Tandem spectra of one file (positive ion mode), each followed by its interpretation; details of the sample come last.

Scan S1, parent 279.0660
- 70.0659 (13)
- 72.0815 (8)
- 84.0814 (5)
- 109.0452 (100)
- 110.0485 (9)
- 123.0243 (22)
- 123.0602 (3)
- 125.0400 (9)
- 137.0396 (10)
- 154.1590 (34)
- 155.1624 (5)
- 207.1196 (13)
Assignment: Fragments with one fitting formula: 84.0814 C5H10N+, 72.0815 C4H10N+, 70.0659 C4H8N+. No formula scored well. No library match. RT = 7.5 min

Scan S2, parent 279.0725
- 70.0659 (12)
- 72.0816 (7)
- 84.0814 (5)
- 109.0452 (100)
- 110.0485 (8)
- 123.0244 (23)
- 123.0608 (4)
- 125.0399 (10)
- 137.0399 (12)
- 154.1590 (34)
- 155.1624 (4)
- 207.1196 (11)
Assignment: Fragments with one fitting formula: 84.0814 C5H10N+, 72.0816 C4H10N+, 70.0659 C4H8N+. No formula scored well. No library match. RT = 7.5 min

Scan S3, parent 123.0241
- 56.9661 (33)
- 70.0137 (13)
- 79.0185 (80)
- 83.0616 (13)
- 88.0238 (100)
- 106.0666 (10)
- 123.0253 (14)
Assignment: No formula scored well. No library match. RT = 7.4 min

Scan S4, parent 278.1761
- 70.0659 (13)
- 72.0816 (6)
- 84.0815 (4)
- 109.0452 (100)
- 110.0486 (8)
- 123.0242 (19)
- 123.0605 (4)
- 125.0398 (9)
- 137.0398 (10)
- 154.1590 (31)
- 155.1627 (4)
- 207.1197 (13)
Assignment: Fragments with one fitting formula: 154.1590 C10H20N+, 72.0816 C4H10N+, 70.0659 C4H8N+. No formula scored well. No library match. RT = 7.5 min

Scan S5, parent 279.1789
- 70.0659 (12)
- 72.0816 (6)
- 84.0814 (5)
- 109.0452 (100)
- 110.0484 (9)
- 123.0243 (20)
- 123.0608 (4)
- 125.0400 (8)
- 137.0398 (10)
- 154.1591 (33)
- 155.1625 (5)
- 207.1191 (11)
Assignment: Fragments with one fitting formula: 154.1591 C10H20N+, 72.0816 C4H10N+, 70.0659 C4H8N+. No formula scored well. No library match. RT = 7.5 min

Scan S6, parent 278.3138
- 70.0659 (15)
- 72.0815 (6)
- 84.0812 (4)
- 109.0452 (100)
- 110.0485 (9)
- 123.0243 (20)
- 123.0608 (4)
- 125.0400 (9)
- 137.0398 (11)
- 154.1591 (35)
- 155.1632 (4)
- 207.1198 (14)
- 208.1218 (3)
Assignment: Fragments with one fitting formula: 72.0815 C4H10N+, 70.0659 C4H8N+. No formula scored well. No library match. RT = 7.5 min

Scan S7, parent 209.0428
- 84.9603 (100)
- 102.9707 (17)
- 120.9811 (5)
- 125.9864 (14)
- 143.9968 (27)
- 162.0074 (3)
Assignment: Likely inorganic or metal-containing ion. Confidence 0.80. RT = 2.2 min

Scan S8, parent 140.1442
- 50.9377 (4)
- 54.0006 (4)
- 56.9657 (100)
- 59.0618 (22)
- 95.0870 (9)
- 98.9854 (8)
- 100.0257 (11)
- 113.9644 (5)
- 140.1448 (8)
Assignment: Fragments with one fitting formula: 95.0870 C7H11+. No formula scored well. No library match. RT = 7.5 min

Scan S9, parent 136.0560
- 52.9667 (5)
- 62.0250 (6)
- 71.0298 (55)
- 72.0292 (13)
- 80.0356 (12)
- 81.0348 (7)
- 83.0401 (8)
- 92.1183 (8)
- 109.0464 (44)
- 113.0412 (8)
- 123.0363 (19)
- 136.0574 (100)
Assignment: Mass differences fit HCN to 109.0464. No formula scored well. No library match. RT = 7.5 min

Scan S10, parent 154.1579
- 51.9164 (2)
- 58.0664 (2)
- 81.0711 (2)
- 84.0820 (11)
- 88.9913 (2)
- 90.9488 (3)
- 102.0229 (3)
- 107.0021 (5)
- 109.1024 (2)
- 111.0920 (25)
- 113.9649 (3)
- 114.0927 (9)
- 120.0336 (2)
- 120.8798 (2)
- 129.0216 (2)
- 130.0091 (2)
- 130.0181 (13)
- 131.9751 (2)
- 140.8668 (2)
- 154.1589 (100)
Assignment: No formula scored well. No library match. RT = 7.4 min

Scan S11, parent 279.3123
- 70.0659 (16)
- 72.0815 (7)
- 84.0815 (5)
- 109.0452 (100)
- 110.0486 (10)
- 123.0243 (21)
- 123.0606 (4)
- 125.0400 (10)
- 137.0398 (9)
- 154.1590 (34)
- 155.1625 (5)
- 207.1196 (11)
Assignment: Fragments with one fitting formula: 72.0815 C4H10N+, 70.0659 C4H8N+. No formula scored well. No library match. RT = 7.5 min

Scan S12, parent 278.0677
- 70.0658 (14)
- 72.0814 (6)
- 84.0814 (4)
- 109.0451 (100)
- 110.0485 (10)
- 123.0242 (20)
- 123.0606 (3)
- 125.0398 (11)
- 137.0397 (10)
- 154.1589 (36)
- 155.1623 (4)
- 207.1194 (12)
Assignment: Fragments with one fitting formula: 72.0814 C4H10N+, 70.0658 C4H8N+. No formula scored well. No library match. RT = 7.4 min

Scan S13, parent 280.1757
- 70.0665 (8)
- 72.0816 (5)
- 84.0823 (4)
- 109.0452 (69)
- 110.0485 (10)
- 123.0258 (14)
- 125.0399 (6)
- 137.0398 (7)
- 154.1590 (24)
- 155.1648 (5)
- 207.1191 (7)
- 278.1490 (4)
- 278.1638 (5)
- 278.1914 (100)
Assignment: Tentative composition C12H26NO6+. The call may need more than this one scan. Much of the strong signal is not assigned to this ion. RT = 7.5 min

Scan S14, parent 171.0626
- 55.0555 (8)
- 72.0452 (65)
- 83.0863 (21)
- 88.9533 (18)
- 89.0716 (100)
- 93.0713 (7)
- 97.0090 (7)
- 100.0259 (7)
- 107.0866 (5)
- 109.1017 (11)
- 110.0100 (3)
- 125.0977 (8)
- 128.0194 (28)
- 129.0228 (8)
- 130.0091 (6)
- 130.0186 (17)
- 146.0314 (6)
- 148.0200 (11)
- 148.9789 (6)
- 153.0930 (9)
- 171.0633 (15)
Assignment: Tentative composition C6H12NaO4+. The call may need more than this one scan. Much of the strong signal is not assigned to this ion. RT = 1.1 min

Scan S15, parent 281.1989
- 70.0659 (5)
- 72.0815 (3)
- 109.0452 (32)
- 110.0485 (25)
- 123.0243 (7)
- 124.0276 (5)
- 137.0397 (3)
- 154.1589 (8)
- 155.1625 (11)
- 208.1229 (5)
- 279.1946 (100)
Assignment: Fragments with one fitting formula: 154.1589 C10H20N+, 70.0659 C4H8N+. No formula scored well. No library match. RT = 7.4 min

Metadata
Study organism: Law enforcement seizures, Powder
Preparation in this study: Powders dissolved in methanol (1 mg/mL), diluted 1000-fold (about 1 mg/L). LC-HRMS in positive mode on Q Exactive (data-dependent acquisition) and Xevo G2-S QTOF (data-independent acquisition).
Extract: methanol
Material: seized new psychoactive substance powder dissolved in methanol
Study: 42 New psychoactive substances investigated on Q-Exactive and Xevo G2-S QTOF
